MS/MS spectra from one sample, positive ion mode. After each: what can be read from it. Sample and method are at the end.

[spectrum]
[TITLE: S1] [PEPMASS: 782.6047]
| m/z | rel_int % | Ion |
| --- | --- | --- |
| 71.0865 | 100 | C5H11+ |
| 85.1020 | 74 | C6H13+ |
| 57.0710 | 67 | C4H9+ |
| 57.0346 | 32 | C3H5O+ |
| 99.1175 | 8 | C7H15+ |
| 358.3111 | 8 | C24H40NO+ |
| 81.0709 | 7 | C6H9+ |
| 641.5870 | 7 | C43H77O3+ |
| 95.0863 | 6 | C7H11+ |
| 389.3050 | 6 | C25H41O3+ |
| 72.0900 | 5 |  |
| 69.0709 | 5 | C5H9+ |
| 67.0553 | 5 | C5H7+ |
| 83.0863 | 5 | C6H11+ |
| 93.0708 | 5 | C7H9+ |
| 337.2538 | 5 | C24H33O+ |
| 121.1017 | 5 | C9H13+ |
| 86.1053 | 4 |  |
Annotation: Best ion formula, uncertain: C45H85NO7P+. Class: Glycerophospholipids. (p = 0.78). Elutes at 12.1 min.

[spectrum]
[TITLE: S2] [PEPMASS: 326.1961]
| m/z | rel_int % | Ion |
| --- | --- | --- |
| 105.0706 | 100 | C8H9+ |
| 98.9850 | 11 |  |
| 106.0739 | 10 |  |
| 71.0865 | 7 | C5H11+ |
Annotation: Best ion formula, uncertain: C17H28NO5+. (p = 0.80). Elutes at 12.2 min.

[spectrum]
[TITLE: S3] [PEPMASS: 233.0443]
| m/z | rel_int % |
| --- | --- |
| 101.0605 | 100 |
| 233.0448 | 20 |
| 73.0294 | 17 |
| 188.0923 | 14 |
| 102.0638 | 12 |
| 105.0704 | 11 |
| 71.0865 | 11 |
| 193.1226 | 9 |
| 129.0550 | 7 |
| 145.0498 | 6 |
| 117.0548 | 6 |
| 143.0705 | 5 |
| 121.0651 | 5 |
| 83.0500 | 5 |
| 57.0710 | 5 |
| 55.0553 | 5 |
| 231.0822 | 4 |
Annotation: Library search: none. Tentative formulas, best first: C12H9O5+ (59% of fragment height). Top candidate: [M+H]+ of C12H8O5. Small ions: 105.0704 C8H9+, 73.0294 C3H5O2+. Elutes at 12.2 min.

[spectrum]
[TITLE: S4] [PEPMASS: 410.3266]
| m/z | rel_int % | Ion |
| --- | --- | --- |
| 115.0758 | 100 | C6H11O2+ |
| 357.2790 | 96 | C24H37O2+ (loss of 2 H2O + NH3) |
| 358.2827 | 28 |  |
| 85.0657 | 18 | C5H9O+ |
| 105.0706 | 16 | C8H9+ |
| 133.1015 | 14 | C10H13+ |
| 189.0915 | 13 | C12H13O2+ |
| 100.1127 | 9 |  |
| 161.0962 | 9 | C11H13O+ |
| 339.2687 | 8 | C24H35O+ (loss of H9NO3) |
| 221.1539 | 8 | C14H21O2+ |
| 73.0659 | 7 | C4H9O+ |
| 101.0605 | 7 | C5H9O2+ |
| 195.1383 | 7 | C12H19O2+ |
| 215.1794 | 7 | C16H23+ |
| 81.0707 | 6 | C6H9+ |
| 247.1688 | 6 |  |
| 95.0864 | 6 | C7H11+ |
| 135.1171 | 6 | C10H15+ |
| 275.2010 | 5 |  |
| 147.1171 | 5 | C11H15+ |
| 121.0652 | 5 |  |
| 121.1017 | 5 | C9H13+ |
| 181.1226 | 5 | C11H17O2+ |
| 109.1017 | 5 | C8H13+ |
| 203.1799 | 5 | C15H23+ |
| 149.1324 | 5 | C11H17+ |
| 321.2573 | 4 | C24H33+ (loss of H11NO4) |
Annotation: [M+NH4]+ of C24H40O4; a weak lead is Deoxycholic acid, CC(CCC(=O)O)C1CCC2C3CCC4CC(O)CCC4(C)C3CC(O)C12C or something close to it. Class: Steroids and steroid derivatives. (p = 0.51). Elutes at 12.1 min.

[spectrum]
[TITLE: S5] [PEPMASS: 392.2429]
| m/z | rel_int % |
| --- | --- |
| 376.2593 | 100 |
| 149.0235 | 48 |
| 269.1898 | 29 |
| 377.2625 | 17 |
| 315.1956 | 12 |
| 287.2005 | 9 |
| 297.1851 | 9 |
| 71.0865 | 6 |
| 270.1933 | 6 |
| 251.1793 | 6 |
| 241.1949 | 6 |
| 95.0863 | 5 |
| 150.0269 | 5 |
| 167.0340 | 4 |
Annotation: C22H34NO5+; most likely C22H30O5 as [M+NH4]+. No structure assigned. Much of the strong signal is not assigned to this ion. Elutes at 12.2 min.

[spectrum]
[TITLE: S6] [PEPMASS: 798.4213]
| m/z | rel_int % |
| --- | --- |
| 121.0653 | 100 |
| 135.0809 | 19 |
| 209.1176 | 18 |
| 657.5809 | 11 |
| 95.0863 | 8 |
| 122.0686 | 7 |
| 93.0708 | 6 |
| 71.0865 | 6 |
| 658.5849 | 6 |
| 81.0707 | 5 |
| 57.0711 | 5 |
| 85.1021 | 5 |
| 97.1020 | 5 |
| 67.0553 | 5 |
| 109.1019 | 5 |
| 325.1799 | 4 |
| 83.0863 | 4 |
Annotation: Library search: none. No formula scored well. Small ions: 95.0863 C7H11+, 93.0708 C7H9+, 81.0707 C6H9+, 71.0865 C5H11+. Elutes at 12.2 min.

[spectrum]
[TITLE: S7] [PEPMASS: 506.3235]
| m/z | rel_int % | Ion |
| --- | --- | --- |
| 72.0818 | 100 | C4H10N+ |
| 337.2747 | 23 | C21H37O3+ |
| 367.3210 | 20 | C23H43O3+ |
| 130.1595 | 11 | C8H20N+ |
| 101.0604 | 9 | C5H9O2+ |
| 135.0809 | 7 |  |
| 90.0921 | 6 | C4H12NO+ |
| 95.0864 | 6 | C7H11+ |
| 100.1128 | 6 | C6H14N+ |
| 338.2763 | 5 |  |
| 173.0959 | 5 | C12H13O+ |
| 81.0709 | 5 | C6H9+ |
| 209.1166 | 5 |  |
| 365.3039 | 4 |  |
| 157.0500 | 4 | C7H9O4+ |
| 117.0552 | 4 | C5H9O3+ |
Annotation: C25H49NO7P+; most likely C25H48NO7P as [M+H]+. No structure assigned. Class: Glycerophospholipids. (p = 0.88). Elutes at 12.1 min.
Possible structures for C25H48NO7P [M+H]+ (probability): 0.14 CCCCCC=CCC=CCCCCCCCC(=O)OC(CO)COP(=O)(O)OCCN(C)C; 0.10 CCCCCC=CCC=CCCCCCCCC(=O)OCC(O)COP(=O)(O)OCCN(C)C (in silico); 0.76 other

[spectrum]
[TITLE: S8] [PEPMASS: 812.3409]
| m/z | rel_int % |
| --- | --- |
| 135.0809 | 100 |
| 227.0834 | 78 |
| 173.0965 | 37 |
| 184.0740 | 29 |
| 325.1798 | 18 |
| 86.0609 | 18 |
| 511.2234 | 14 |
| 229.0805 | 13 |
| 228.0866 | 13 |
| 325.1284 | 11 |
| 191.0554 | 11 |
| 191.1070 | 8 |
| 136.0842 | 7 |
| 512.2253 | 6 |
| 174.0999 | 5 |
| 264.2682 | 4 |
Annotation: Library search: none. No formula scored well. Small ions: 86.0609 C4H8NO+. Elutes at 12.2 min.

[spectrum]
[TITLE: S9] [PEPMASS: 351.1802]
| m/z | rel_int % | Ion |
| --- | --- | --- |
| 177.0913 | 100 | C11H13O2+ |
| 153.0547 | 37 | C8H9O3+ |
| 209.0812 | 29 | C11H13O4+ |
| 261.1122 | 23 | C15H17O4+ (loss of C4H10O2) |
| 219.1018 | 16 | C13H15O3+ |
| 105.0705 | 13 | C8H9+ |
| 178.0948 | 13 |  |
| 107.0861 | 11 | C8H11+ |
| 179.0707 | 8 | C10H11O3+ |
| 181.0864 | 7 | C10H13O3+ |
| 149.0963 | 6 | C10H13O+ |
| 199.1329 | 6 | C11H19O3+ |
| 203.0707 | 5 | C12H11O3+ |
| 109.0654 | 5 | C7H9O+ |
| 135.0809 | 4 |  |
Annotation: C19H27O6+; most likely C19H26O6 as [M+H]+. No structure assigned. (p = 0.74). Elutes at 12.1 min.

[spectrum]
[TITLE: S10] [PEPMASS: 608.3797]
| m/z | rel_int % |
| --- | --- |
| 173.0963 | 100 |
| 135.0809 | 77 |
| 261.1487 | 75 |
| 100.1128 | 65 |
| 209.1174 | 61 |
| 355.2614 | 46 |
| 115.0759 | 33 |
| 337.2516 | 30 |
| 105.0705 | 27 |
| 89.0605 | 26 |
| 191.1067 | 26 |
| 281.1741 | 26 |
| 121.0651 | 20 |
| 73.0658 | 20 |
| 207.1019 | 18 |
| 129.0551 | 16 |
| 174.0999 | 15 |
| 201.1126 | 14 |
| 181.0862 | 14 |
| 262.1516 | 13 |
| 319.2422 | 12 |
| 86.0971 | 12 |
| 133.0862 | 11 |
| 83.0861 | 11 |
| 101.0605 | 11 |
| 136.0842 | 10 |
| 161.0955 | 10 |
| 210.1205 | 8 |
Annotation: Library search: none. No formula scored well. Small ions: 129.0551 C6H9O3+, 115.0759 C6H11O2+, 105.0705 C8H9+, 101.0605 C5H9O2+, 100.1128 C6H14N+, 89.0605 C4H9O2+, 86.0971 C5H12N+, 83.0861 C6H11+, 73.0658 C4H9O+. Possible markers: 89.0605 (polyethylene glycol unit). Elutes at 12.2 min.

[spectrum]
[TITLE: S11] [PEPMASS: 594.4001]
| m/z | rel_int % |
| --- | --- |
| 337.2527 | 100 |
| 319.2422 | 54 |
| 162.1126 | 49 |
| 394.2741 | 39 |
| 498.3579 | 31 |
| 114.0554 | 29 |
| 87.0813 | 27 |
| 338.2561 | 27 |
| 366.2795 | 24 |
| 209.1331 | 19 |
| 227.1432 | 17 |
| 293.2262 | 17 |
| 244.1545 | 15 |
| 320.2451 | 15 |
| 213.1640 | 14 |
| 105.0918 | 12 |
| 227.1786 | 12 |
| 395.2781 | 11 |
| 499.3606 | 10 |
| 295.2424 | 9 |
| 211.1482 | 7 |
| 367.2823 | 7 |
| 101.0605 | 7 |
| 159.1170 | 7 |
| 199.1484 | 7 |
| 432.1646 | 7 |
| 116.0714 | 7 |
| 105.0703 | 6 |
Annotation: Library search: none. No formula scored well. Small ions: 159.1170 C12H15+, 116.0714 C5H10NO2+, 114.0554 C5H8NO2+, 105.0918 C5H13O2+, 105.0703 C8H9+, 101.0605 C5H9O2+, 87.0813 C5H11O+. Elutes at 12.2 min.

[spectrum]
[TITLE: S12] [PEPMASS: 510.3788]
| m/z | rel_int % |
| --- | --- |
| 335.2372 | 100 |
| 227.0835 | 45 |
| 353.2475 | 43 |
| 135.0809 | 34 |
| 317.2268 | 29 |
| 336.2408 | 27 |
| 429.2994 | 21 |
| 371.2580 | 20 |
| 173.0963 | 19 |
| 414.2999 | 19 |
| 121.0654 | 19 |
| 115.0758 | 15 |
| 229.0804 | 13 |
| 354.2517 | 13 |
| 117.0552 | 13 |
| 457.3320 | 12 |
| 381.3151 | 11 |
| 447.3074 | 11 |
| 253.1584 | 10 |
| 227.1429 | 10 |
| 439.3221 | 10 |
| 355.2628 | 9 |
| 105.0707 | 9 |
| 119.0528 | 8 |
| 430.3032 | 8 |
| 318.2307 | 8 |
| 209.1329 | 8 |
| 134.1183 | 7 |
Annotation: C29H52NO6+; most likely C29H48O6 as [M+NH4]+. No structure assigned. Elutes at 12.2 min.

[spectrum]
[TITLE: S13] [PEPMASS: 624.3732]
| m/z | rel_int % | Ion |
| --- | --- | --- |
| 355.2630 | 100 | C24H35O2+ |
| 412.2846 | 39 | C26H38NO3+ |
| 356.2665 | 27 |  |
| 337.2527 | 27 | C24H33O+ |
| 319.2422 | 11 | C24H31+ |
| 196.0605 | 9 | C9H10NO4+ |
| 175.1120 | 8 | C12H15O+ |
| 413.2878 | 8 |  |
| 430.2953 | 7 | C26H40NO4+ |
| 245.1535 | 6 | C16H21O2+ |
| 121.0653 | 6 |  |
| 338.2564 | 4 |  |
| 172.0608 | 4 | C7H10NO4+ |
| 101.0604 | 4 | C5H9O2+ |
| 105.0703 | 4 | C8H9+ |
Annotation: Best ion formula, uncertain: C33H54NO10+. (p = 0.54). Elutes at 12.0 min.

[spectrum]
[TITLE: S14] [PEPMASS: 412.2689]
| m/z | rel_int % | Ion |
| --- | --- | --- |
| 115.0758 | 100 | C6H11O2+ |
| 357.2789 | 22 |  |
| 85.0656 | 16 | C5H9O+ |
| 133.1015 | 13 | C10H13+ |
| 358.2819 | 11 |  |
| 161.0963 | 8 | C11H13O+ |
| 189.0913 | 8 | C12H13O2+ |
| 116.0791 | 8 |  |
| 73.0658 | 6 | C4H9O+ |
Annotation: C22H38NO6+; most likely C22H34O6 as [M+NH4]+. No structure assigned. (p = 0.79). Elutes at 12.0 min.

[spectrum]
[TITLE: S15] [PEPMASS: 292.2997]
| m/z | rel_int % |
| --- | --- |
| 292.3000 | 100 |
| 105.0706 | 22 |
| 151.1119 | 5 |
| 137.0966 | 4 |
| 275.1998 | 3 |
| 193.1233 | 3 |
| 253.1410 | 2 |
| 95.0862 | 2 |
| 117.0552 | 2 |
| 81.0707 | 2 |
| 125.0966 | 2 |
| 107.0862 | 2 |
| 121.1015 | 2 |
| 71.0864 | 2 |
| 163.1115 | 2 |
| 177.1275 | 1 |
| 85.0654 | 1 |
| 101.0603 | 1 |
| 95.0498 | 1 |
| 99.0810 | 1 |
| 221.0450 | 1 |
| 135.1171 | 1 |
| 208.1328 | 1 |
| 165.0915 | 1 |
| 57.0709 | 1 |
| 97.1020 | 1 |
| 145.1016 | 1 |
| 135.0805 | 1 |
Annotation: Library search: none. Tentative formulas, best first: C20H38N+ (36% of fragment height). Small ions: 135.1171 C10H15+, 121.1015 C9H13+, 107.0862 C8H11+, 97.1020 C7H13+, 95.0862 C7H11+, 85.0654 C5H9O+, 81.0707 C6H9+, 71.0864 C5H11+, 57.0709 C4H9+. Elutes at 12.2 min.

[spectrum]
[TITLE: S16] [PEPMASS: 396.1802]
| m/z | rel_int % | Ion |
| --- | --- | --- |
| 115.0758 | 100 | C6H11O2+ |
| 86.0972 | 23 | C5H12N+ |
| 132.1023 | 19 | C6H14NO2+ |
| 151.1119 | 17 | C10H15O+ |
| 377.2625 | 16 |  |
| 278.2115 | 15 |  |
| 357.2787 | 9 |  |
| 116.0791 | 8 |  |
| 73.0658 | 8 | C4H9O+ |
| 129.0914 | 8 | C7H13O2+ |
| 251.0552 | 7 |  |
| 105.0706 | 7 | C8H9+ |
| 69.0709 | 6 | C5H9+ |
| 325.0707 | 6 |  |
| 125.0966 | 5 | C8H13O+ |
| 324.2167 | 5 |  |
| 133.1010 | 5 | C10H13+ |
| 351.0504 | 5 |  |
| 378.2652 | 5 |  |
| 85.0655 | 5 | C5H9O+ |
| 193.1227 | 5 | C12H17O2+ |
| 336.1595 | 5 | C21H22NO3+ (loss of C2H4O2) |
| 147.1172 | 5 | C11H15+ |
| 185.1324 | 4 | C14H17+ |
| 101.0604 | 4 | C5H9O2+ |
Annotation: Best ion formula, uncertain: C23H26NO5+. A better scan would help confirm this. (p = 0.81). Elutes at 12.0 min.

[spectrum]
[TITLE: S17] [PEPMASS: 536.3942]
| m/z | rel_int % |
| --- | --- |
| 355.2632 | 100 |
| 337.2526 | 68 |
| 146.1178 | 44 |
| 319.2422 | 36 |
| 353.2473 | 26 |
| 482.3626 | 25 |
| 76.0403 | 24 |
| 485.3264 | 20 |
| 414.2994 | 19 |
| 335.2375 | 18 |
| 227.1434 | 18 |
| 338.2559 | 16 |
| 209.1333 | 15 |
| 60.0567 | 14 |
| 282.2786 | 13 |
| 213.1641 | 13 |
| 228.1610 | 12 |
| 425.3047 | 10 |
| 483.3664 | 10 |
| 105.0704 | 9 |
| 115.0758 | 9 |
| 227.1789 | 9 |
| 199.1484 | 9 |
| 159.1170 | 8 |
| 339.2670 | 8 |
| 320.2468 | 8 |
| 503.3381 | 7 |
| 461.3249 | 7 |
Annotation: The ion is C31H54NO6+. Much of the strong signal is not assigned to this ion. Elutes at 12.0 min.

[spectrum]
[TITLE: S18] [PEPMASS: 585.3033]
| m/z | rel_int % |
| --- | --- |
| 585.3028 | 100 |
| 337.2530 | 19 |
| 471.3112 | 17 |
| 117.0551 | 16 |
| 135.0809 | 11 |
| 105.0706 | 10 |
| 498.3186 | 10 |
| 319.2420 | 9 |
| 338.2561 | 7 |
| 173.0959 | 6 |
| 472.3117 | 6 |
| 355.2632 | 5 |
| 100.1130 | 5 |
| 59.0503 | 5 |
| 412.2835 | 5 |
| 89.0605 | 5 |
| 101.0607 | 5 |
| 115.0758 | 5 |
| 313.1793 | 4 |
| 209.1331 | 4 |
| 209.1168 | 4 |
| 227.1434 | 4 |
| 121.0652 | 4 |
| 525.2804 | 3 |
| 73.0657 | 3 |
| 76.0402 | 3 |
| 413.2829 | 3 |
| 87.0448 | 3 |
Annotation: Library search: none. No formula scored well. Small ions: 117.0551 C5H9O3+, 115.0758 C6H11O2+, 105.0706 C8H9+, 101.0607 C5H9O2+, 100.1130 C6H14N+, 89.0605 C4H9O2+, 87.0448 C4H7O2+, 76.0402 C2H6NO2+, 73.0657 C4H9O+. Possible markers: 89.0605 (polyethylene glycol unit). Elutes at 12.1 min.

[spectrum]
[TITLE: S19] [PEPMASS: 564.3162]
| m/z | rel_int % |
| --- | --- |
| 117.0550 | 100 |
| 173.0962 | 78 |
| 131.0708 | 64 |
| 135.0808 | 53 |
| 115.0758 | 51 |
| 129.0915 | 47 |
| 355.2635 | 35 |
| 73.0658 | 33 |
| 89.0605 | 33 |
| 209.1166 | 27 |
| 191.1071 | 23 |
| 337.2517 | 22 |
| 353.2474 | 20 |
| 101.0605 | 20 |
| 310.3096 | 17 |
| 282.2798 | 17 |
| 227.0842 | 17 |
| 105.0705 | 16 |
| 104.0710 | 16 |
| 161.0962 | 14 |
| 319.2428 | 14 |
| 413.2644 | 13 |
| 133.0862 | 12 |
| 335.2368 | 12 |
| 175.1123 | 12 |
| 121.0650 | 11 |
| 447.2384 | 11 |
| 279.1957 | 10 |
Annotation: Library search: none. No formula scored well. Small ions: 131.0708 C6H11O3+, 129.0915 C7H13O2+, 117.0550 C5H9O3+, 115.0758 C6H11O2+, 105.0705 C8H9+, 104.0710 C4H10NO2+, 101.0605 C5H9O2+, 89.0605 C4H9O2+, 73.0658 C4H9O+. Possible markers: 89.0605 (polyethylene glycol unit). Elutes at 12.1 min.

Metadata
Organism: Fusarium fujikuroi
Instrument: Q Exactive
Study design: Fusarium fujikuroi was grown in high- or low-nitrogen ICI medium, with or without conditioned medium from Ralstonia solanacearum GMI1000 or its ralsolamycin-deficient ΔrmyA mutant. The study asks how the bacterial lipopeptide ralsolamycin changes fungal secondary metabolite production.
This injection: medium: low-nitrogen ICI medium (6 mM NH4NO3); treatment: conditioned medium of R. solanacearum GMI1000 (ralsolamycin producer); material: culture extract
Dataset: Fusarium
Keywords: Co-Culture 10% ICI 100% ICI
